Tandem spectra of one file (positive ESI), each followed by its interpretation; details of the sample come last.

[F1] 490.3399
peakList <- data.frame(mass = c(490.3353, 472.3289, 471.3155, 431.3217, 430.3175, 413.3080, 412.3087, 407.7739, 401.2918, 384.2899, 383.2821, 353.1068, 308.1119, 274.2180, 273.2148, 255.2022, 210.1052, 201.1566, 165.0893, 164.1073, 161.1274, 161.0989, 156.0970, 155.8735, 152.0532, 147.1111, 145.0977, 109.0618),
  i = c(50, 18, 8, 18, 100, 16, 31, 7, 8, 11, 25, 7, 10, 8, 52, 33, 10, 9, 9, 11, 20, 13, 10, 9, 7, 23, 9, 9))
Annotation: Precursor loses H2O to 472.3289, C2H4O2 to 430.3175. By mass alone: 147.1111 C6H15N2O2+. It comes off at 6.7 min.

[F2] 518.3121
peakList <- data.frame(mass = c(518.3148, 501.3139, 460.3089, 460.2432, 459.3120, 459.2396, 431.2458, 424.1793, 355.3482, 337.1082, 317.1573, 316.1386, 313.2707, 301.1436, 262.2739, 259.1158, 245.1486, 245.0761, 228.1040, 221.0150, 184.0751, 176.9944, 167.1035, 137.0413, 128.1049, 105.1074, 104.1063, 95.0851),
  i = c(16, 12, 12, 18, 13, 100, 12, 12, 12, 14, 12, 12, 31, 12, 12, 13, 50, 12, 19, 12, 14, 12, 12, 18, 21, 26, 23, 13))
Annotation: Precursor loses C3H9N to 459.2396. By mass alone: 104.1063 C5H14NO+. Often a marker: 104.1063 (choline); isomers are possible. It comes off at 9.2 min.

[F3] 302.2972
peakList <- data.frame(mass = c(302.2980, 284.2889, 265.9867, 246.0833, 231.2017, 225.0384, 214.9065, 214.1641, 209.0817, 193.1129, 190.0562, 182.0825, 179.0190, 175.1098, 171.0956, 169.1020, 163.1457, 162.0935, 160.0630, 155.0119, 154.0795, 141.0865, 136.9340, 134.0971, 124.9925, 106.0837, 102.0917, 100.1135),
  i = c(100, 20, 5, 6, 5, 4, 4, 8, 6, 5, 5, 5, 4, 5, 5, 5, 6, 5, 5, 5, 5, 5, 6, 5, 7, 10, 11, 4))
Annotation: Precursor loses H2O to 284.2889. By mass alone: 100.1135 C6H14N+. It comes off at 8.0 min.

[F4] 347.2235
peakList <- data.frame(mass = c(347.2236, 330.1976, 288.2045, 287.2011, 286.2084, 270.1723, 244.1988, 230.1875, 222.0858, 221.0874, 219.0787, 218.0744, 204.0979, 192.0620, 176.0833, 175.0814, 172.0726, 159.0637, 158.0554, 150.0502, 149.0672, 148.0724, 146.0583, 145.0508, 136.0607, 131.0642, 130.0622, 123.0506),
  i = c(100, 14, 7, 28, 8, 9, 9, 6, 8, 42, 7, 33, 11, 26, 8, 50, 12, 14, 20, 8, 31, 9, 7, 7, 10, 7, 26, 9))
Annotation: Precursor loses NH3 to 330.1976, C2H4O2 to 287.2011. It comes off at 7.1 min.

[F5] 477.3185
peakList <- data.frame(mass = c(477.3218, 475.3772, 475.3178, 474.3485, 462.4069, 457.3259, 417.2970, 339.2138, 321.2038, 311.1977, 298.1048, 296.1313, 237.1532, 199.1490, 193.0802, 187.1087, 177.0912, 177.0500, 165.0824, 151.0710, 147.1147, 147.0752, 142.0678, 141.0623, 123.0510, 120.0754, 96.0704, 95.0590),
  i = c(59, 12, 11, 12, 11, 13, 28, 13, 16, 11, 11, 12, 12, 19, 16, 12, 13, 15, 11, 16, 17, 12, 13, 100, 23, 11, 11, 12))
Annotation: Precursor loses C2H4O2 to 417.2970. It comes off at 7.7 min.

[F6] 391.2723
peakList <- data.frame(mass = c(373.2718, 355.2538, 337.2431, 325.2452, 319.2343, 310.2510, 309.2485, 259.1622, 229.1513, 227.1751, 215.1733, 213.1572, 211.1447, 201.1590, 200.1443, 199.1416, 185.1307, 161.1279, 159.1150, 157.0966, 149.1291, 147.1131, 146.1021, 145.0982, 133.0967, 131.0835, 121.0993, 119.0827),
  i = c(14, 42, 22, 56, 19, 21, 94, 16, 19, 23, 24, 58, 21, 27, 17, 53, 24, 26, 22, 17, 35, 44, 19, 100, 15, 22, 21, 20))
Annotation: Precursor loses 2 H2O to 355.2538, 3 H2O to 337.2431. It comes off at 8.0 min.

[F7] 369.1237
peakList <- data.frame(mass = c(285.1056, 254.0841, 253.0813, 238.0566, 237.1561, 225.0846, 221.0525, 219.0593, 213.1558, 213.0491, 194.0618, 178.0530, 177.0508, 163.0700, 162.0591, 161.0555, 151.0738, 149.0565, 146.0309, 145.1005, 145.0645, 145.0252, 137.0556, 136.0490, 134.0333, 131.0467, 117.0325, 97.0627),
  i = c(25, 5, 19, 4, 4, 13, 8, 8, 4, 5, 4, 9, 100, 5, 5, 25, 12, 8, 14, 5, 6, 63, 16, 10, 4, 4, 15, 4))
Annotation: Formula candidates: C15H21N4O5S+, score 0.08. It comes off at 8.5 min.

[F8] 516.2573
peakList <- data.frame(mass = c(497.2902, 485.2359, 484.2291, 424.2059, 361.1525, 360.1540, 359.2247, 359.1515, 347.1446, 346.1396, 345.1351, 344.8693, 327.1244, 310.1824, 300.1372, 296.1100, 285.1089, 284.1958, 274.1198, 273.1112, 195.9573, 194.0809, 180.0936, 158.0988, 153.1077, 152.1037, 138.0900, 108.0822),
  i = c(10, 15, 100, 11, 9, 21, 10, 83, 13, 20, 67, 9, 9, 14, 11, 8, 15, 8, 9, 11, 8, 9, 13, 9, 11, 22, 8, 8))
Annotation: Precursor loses CH4O to 484.2291. By mass alone: 108.0822 C7H10N+. It comes off at 6.7 min.

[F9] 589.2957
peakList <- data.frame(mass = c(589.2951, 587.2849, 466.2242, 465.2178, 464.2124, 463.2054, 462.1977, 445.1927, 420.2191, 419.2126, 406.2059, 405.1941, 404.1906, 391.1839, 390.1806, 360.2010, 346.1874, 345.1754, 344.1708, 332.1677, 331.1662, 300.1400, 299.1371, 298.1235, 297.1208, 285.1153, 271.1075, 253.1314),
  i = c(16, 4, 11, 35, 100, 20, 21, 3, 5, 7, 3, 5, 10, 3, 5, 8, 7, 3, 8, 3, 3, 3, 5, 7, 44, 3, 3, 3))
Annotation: Likely formula C33H40N4O6 ([M+H]+, ion C33H41N4O6+). (p = 0.74). It comes off at 6.3 min.
Possible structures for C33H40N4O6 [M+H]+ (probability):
- 0.44 CCC1=C(C)C(C=c2[nH]c(=Cc3[nH]c(CC4NC(=O)C(C)=C4CC)c(C)c3CCC(=O)O)c(CCC(=O)O)c2C)=NC1=O
- 0.56 none of these

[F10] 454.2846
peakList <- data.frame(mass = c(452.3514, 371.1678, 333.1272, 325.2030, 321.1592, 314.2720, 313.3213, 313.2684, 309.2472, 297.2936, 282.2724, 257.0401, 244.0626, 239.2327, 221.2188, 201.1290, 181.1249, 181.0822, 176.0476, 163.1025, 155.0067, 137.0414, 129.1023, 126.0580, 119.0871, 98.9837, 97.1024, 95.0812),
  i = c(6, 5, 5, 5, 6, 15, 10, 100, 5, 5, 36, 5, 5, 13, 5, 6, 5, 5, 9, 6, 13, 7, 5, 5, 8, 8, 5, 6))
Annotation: Precursor loses C2H8NO4P to 313.2684. By mass alone: 97.1024 C7H13+. It comes off at 9.1 min.

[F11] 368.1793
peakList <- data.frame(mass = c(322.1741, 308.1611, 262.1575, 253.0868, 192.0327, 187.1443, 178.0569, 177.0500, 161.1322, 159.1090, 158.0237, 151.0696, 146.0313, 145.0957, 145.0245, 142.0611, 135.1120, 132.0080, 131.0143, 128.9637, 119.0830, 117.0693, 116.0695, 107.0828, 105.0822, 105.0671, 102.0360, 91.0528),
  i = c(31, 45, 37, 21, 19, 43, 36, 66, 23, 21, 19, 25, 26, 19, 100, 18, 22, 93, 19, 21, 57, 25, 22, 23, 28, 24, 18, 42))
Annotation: Formula candidates: C17H26N3O6+, score 0.24. Precursor loses CH2O2 to 322.1741, C2H4O2 to 308.1611. By mass alone: 145.0957 C6H13N2O2+, 116.0695 C5H10NO2+. It comes off at 6.6 min.

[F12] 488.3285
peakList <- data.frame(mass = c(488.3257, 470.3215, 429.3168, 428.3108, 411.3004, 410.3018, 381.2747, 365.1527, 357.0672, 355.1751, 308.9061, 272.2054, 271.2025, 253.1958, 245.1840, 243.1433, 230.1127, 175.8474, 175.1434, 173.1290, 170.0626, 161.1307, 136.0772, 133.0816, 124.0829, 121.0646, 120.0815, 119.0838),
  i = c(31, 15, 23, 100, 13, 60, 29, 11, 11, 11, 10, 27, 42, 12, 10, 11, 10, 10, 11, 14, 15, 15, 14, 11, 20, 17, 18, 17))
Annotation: Formula candidates: C28H46N3O2S+, score 0.11. Precursor loses H2O to 470.3215, C2H4O2 to 428.3108. It comes off at 6.5 min.

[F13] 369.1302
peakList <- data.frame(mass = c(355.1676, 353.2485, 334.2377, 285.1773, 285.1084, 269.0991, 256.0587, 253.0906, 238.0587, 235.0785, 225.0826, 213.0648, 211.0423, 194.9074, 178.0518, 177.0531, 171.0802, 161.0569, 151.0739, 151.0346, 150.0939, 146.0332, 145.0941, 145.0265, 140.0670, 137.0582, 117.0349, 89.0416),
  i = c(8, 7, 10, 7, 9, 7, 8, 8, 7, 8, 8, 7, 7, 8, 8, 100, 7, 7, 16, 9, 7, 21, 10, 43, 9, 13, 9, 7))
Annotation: [M+H]+ of C21H20O6; a weak lead is curcumin, COc1cc(C=CC(=O)CC(=O)C=Cc2ccc(O)c(OC)c2)ccc1O or something close to it. (p = 0.58). It comes off at 6.3 min.

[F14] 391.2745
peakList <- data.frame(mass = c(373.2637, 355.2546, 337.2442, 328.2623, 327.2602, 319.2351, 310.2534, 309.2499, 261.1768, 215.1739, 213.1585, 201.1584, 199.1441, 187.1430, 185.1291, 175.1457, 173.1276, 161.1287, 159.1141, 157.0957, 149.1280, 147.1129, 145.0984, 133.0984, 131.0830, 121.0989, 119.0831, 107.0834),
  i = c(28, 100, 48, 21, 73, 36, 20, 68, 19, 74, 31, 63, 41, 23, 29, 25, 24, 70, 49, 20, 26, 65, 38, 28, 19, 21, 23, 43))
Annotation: Precursor loses H2O to 373.2637, 2 H2O to 355.2546, 3 H2O to 337.2442, CH2O2 + H2O to 327.2602. It comes off at 7.6 min.

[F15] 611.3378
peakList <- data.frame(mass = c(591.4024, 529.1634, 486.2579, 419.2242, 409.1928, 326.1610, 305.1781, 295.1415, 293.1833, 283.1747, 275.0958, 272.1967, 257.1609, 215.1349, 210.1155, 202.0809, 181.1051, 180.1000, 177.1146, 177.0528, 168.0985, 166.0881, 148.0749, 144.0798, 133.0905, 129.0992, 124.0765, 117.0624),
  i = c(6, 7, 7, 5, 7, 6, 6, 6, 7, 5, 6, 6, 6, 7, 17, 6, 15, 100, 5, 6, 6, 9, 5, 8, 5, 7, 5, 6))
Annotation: Likely formula C33H46N4O7 ([M+H]+, ion C33H47N4O7+). This scan alone may not settle the call. (p = 0.81). It comes off at 6.4 min.

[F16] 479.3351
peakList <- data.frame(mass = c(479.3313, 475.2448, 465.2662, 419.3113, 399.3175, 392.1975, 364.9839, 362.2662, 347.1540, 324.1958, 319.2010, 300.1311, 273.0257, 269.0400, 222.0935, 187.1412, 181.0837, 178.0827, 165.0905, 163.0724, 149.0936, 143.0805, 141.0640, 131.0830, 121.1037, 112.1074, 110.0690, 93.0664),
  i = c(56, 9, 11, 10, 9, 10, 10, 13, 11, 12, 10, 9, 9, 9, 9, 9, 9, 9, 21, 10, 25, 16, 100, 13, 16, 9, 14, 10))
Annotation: Ion formula probably C28H47O6+. This scan alone may not settle the call. Some main peaks are unassigned, so the spectrum may be mixed. It comes off at 8.2 min.

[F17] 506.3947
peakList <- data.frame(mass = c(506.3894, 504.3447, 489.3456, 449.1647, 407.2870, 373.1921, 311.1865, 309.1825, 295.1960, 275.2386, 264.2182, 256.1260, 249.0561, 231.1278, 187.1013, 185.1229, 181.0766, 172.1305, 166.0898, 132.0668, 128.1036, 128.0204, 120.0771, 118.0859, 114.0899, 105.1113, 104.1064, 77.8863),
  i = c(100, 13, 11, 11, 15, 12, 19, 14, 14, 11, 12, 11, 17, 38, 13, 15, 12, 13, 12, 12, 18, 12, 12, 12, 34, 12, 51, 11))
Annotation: By mass alone: 118.0859 C5H12NO2+, 104.1064 C5H14NO+. Often a marker: 104.1064 (choline); isomers are possible. It comes off at 9.2 min.

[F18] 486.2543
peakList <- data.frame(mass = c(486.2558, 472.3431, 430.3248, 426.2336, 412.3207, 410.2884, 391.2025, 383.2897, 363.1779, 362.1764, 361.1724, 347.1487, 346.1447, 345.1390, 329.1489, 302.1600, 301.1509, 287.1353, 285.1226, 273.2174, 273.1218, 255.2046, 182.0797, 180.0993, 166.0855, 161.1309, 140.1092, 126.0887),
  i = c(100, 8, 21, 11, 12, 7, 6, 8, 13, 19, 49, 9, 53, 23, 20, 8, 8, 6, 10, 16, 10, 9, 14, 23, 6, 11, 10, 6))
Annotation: Ion formula probably C26H36N3O6+. This scan alone may not settle the call. (p = 0.71). It comes off at 6.2 min.

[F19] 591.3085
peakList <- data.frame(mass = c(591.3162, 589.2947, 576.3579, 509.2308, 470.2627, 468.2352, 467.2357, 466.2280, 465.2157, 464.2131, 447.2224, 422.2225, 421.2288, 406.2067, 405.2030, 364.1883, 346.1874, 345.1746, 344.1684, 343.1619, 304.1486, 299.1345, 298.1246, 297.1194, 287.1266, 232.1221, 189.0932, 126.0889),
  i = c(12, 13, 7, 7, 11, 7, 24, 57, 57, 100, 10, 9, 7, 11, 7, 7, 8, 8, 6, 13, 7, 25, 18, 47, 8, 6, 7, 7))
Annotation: Ion formula probably C33H41N4O6+. The selected precursor is its M+2 isotope peak. (p = 0.66). It comes off at 6.2 min.

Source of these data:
Source: Homo sapiens
MS platform: maXis
Study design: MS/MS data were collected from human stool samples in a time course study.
Method: maXis instrument, MS/MS
Material: stool
Title: Human Stool Study from Human Stool
